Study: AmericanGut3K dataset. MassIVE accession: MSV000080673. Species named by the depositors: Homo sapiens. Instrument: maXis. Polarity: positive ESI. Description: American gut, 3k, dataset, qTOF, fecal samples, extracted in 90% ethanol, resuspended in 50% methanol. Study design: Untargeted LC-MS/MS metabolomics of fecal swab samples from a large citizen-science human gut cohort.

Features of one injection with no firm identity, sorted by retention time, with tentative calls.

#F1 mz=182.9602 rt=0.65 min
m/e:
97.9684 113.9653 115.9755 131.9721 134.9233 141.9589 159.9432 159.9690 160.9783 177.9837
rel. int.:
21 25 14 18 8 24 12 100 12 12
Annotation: Reads as inorganic or metal-containing ion. Confidence 0.80.

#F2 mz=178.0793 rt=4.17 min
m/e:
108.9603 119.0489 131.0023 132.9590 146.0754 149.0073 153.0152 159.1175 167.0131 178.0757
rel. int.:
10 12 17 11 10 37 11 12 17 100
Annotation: No confident formula. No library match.

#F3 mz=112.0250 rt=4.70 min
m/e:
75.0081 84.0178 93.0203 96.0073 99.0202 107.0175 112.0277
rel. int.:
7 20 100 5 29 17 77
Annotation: Small ions: 96.0073 C4H2NO2+. No confident formula. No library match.

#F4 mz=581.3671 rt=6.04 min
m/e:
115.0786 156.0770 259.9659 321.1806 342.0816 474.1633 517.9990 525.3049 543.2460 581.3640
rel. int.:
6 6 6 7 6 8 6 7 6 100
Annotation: Tentative composition C30H54NaO9+. Another ion of the same compound would help confirm this.

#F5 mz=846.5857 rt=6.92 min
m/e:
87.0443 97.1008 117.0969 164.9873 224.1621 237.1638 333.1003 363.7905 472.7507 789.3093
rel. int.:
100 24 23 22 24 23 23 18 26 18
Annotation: Tentative composition C42H85O16+. What was isolated is the M+1 isotope of that ion.

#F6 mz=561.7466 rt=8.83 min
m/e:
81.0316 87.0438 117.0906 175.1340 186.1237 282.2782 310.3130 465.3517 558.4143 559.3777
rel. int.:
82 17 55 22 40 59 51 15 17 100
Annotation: Small ions: 87.0438 C4H7O2+. No confident formula. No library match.

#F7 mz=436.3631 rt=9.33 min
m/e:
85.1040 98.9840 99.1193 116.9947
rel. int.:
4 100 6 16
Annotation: C24H52O4P+; most likely C24H51O4P as [M+H]+. No structure assigned. Likely class: Organic phosphoric acids and derivatives. What was isolated is the M+1 isotope of that ion. Confidence 0.74.
